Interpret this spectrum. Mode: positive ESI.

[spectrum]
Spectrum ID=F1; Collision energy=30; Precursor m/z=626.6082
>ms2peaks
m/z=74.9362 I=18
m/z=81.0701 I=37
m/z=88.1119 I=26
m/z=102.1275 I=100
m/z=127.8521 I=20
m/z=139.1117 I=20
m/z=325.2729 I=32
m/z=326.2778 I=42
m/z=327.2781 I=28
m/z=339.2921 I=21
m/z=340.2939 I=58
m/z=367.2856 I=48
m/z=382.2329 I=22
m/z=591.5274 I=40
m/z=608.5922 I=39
Tentative composition C39H80NO4+. A better scan would help confirm this. The spectrum may be mixed. Observed at 16.7 min.

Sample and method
Source: Caenorhabditis elegans
Mass spectrometer: Thermo Orbitrap ID-X Tribrid
Time: day 1 adult
Medium: NGM plates with OP50, 51 mM NaCl
Method: positive mode lipidomics, C18
Genotype: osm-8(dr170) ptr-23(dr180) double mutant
Material: whole worms (day 1 adults)
Sample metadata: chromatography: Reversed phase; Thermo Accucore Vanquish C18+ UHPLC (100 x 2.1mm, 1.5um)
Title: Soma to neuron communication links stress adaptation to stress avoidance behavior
